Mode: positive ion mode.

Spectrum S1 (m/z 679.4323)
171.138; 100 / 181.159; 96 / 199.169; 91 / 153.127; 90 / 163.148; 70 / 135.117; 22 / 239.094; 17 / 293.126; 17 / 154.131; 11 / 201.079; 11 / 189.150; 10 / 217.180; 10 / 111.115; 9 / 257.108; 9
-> [M+H]+ of C34H62O13; a weak lead is CCCCCCCCCC(CC(=O)OC(CCCCCCC)CC(=O)O)OC1OC(C)C(O)C(O)C1OC1OC(C)C(O)C(O)C1O or something close to it. Likely class: Fatty Acyls. (p = 0.52). Retention time: 5.4 min.
Possible structures for C34H62O13 [M+H]+ (probability): CCCCCCCCCC(CC(=O)OC(CCCCCCC)CC(=O)O)OC1OC(C)C(O)C(O)C1OC1OC(C)C(O)C(O)C1O, p=18% | CCCCCCCCCC(CC(=O)O)OC(=O)CC(CCCCCCC)OC1OC(C)C(O)C(O)C1OC1OC(C)C(O)C(O)C1O, p=14% | something else, p=68%
Annotated peaks: 135.117: C10H15+ | 153.127: C10H17O+ | 163.148: C12H19+ | 171.138: C10H19O2+ | 181.159: C12H21O+ | 189.150: C10H21O3+ | 199.169: C12H23O2+ | 217.180: C12H25O3+ | 239.094: C12H15O5+ | 293.126: C12H21O8+

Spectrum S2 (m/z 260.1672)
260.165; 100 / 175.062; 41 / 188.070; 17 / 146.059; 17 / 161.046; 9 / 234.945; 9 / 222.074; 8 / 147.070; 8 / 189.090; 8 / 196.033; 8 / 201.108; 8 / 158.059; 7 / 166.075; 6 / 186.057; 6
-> Ion formula probably C16H22NO2+. (p = 0.55). Retention time: 5.6 min.
Possible structures for C16H21NO2 [M+H]+ (probability): 2-heptyl-3-hydroxy-4(1H)-Quinolone, CCCCCCCc1nc2ccccc2c(O)c1O, p=30% | something else, p=70%
Annotated peaks: 146.059: C9H8NO+ (C7H14O lost) | 158.059: C10H8NO+ (C6H14O lost) | 188.070: C11H10NO2+ (C5H12 lost) | 189.090: C12H13O2+ (C4H9N lost) | 260.165: C16H22NO2+ precursor

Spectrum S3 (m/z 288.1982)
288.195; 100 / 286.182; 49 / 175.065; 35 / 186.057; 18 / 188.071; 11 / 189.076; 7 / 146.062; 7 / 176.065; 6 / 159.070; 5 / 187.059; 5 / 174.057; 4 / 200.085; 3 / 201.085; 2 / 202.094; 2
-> Probably not a sample metabolite as such: calcium adduct ion, CaC17H30N+. (p = 0.56). Retention time: 5.4 min.

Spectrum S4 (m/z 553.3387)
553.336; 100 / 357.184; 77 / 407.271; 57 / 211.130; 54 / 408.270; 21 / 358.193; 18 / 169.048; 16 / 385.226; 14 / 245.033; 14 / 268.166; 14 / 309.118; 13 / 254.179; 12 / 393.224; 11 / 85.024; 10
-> C28H50NaO9+; most likely C28H50O9 as [M+Na]+. No structure assigned. Likely class: Fatty Acyls. A better scan would help confirm this. (p = 0.91). Retention time: 5.5 min.
Possible structures for C28H50O9 [M+Na]+ (probability): CCCCCCC=CCC(CC(=O)OC(CCCCCCC)CC(=O)O)OC1OC(C)C(O)C(O)C1O, p=18% | CCCCCCCC=CC(CC(=O)O)OC(=O)CC(CCCCCCC)OC1OC(C)C(O)C(O)C1O (in silico), p=6% | something else, p=76%
Annotated peaks: 211.130: C10H20NaO3+ | 357.184: C16H30NaO7+ (C12H20O2 lost) | 385.226: C20H33O7+ (C8H17NaO2 lost) | 393.224: C20H34NaO6+ (C8H16O3 lost) | 553.336: C28H50NaO9+ precursor

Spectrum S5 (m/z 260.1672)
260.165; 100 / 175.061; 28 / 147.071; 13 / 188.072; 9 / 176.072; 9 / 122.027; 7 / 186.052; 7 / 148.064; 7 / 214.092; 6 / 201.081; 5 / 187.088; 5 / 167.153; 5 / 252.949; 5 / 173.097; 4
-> Likely 2-heptyl-3-hydroxy-4(1H)-Quinolone, CCCCCCCc1nc2ccccc2c(O)c1O or a close isomer (C16H21NO2, [M+H]+). Retention time: 5.4 min.

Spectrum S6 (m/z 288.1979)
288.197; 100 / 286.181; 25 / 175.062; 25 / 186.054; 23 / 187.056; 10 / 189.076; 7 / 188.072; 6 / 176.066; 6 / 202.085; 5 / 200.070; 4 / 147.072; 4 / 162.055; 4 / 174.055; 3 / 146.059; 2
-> Probably not a sample metabolite as such: calcium adduct ion, CaC17H30N+. (p = 0.56). Retention time: 5.5 min.

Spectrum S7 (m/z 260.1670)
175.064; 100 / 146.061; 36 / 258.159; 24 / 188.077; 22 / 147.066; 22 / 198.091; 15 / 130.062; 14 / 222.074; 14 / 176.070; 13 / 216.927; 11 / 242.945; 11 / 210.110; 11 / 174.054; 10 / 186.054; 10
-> Likely 2-heptyl-3-hydroxy-4(1H)-Quinolone, CCCCCCCc1nc2ccccc2c(O)c1O or a close isomer (C16H21NO2, [M+H]+). Likely class: Quinolines and derivatives. (p = 0.71). Retention time: 5.5 min.
Possible structures for C16H21NO2 [M+H]+ (probability): 2-heptyl-3-hydroxy-4(1H)-Quinolone, CCCCCCCc1nc2ccccc2c(O)c1O, p=44% | something else, p=56%
Annotated peaks: 146.061: C9H8NO+ (C7H14O lost) | 174.054: C10H8NO2+ (C6H14 lost) | 198.091: C13H12NO+ (C3H10O lost)

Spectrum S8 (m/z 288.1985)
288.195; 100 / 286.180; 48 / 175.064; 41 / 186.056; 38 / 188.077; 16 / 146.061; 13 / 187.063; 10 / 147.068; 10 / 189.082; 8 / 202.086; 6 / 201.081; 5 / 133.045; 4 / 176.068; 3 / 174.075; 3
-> Probably not a sample metabolite as such: calcium adduct ion, CaC17H30N+. (p = 0.56). Retention time: 5.4 min.

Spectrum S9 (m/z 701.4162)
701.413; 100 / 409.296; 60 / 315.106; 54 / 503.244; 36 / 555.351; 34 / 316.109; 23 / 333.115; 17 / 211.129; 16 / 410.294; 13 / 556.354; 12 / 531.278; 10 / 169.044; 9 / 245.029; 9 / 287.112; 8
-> [M+Na]+ of C34H62O13; a weak lead is CCCCCCCCCC(CC(=O)O)OC(=O)CC(CCCCCCC)OC1OC(C)C(O)C(O)C1OC1OC(C)C(O)C(O)C1O or something close to it. Likely class: Fatty Acyls. (p = 0.52). Retention time: 5.4 min.
Possible structures for C34H62O13 [M+Na]+ (probability): CCCCCCCCCC(CC(=O)O)OC(=O)CC(CCCCCCC)OC1OC(C)C(O)C(O)C1OC1OC(C)C(O)C(O)C1O, p=38% | something else, p=62%
Annotated peaks: 211.129: C10H20NaO3+ | 555.351: C28H52NaO9+ (C6H10O4 lost) | 701.413: C34H62NaO13+ precursor

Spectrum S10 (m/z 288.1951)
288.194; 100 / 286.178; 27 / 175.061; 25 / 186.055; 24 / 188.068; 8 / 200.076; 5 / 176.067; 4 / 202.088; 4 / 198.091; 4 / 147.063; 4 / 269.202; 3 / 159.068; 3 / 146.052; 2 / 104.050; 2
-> Composition C18H26NO2+; not identified further. Retention time: 5.6 min.

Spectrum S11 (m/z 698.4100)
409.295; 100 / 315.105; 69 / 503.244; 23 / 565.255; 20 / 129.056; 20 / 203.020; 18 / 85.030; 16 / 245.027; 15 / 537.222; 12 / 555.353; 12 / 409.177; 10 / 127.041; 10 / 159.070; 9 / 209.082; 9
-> Ion formula probably C36H60NO12+. (p = 0.55). Retention time: 5.4 min.
Possible structures for C36H56O12 [M+NH4]+ (probability): CC1OC(OC2C(C)OC(OC3CCC4(C)C(CCC5C4CCC4(C)C(C6=CC(=O)OC6)CCC54O)C3)C(O)C2O)C(CO)C(O)C1O, p=7% | CC1OC(OC2C(O)C(C)OC(OC3CCC4(C)C(CCC5C4CCC4(C)C(C6=CC(=O)OC6)CCC54O)C3)C2O)C(CO)C(O)C1O, p=3% | something else, p=90%
Annotated peaks: 85.030: C4H5O2+ | 129.056: C6H9O3+ | 203.020: C7H7O7+ | 209.082: C11H13O4+ | 315.105: C14H19O8+ | 409.295: C24H41O5+ | 503.244: C24H39O11+ (C12H21NO lost) | 555.353: C30H51O9+ (C6H9NO3 lost)

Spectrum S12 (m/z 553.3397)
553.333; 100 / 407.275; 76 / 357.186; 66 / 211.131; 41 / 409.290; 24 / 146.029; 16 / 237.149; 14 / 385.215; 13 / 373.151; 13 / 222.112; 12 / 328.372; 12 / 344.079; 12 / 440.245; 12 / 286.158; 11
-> C28H50NaO9+; most likely C28H50O9 as [M+Na]+. No structure assigned. Likely class: Fatty Acyls. A better scan would help confirm this. (p = 0.92). Retention time: 5.5 min.
Possible structures for C28H50O9 [M+Na]+ (probability): CCCCCCC=CCC(CC(=O)OC(CCCCCCC)CC(=O)O)OC1OC(C)C(O)C(O)C1O, p=18% | CCCCCCCC=CC(CC(=O)O)OC(=O)CC(CCCCCCC)OC1OC(C)C(O)C(O)C1O (in silico), p=6% | something else, p=76%
Annotated peaks: 357.186: C16H30NaO7+ (C12H20O2 lost) | 407.275: C22H40NaO5+ (C6H10O4 lost) | 409.290: C22H42NaO5+ (C6H8O4 lost) | 553.333: C28H50NaO9+ precursor

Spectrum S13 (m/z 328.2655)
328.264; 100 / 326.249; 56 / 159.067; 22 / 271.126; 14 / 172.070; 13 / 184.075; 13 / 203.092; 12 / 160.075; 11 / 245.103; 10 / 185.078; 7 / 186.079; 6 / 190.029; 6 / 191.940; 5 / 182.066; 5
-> Ion formula probably C22H34NO+. A better scan would help confirm this. Retention time: 5.5 min.

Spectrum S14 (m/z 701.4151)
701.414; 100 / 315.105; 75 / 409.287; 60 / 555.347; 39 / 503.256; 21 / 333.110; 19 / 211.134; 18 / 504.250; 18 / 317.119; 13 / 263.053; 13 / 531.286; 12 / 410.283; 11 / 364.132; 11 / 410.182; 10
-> [M+Na]+ of C34H62O13; a weak lead is CCCCCCCCCC(CC(=O)O)OC(=O)CC(CCCCCCC)OC1OC(C)C(O)C(O)C1OC1OC(C)C(O)C(O)C1O or something close to it. Likely class: Fatty Acyls. A better scan would help confirm this. (p = 0.52). Retention time: 5.4 min.
Possible structures for C34H62O13 [M+Na]+ (probability): CCCCCCCCCC(CC(=O)O)OC(=O)CC(CCCCCCC)OC1OC(C)C(O)C(O)C1OC1OC(C)C(O)C(O)C1O, p=34% | something else, p=66%
Annotated peaks: 211.134: C12H19O3+ | 555.347: C28H52NaO9+ (C6H10O4 lost) | 701.414: C34H62NaO13+ precursor

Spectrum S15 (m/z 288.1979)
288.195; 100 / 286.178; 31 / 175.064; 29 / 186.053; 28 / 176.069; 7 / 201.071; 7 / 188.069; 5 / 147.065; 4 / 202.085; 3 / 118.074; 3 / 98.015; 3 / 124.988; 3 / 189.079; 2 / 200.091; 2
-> Probably not a sample metabolite as such: calcium adduct ion, CaC17H30N+. (p = 0.56). Retention time: 5.6 min.

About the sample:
Organism or sample type: Pseudomonas aeruginosa
MS platform: microTOF LC
Preparation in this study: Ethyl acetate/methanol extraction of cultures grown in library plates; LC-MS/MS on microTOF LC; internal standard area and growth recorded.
Strain: PA14
Genotype: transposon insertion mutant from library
Extract: ethyl acetate/methanol
Dataset: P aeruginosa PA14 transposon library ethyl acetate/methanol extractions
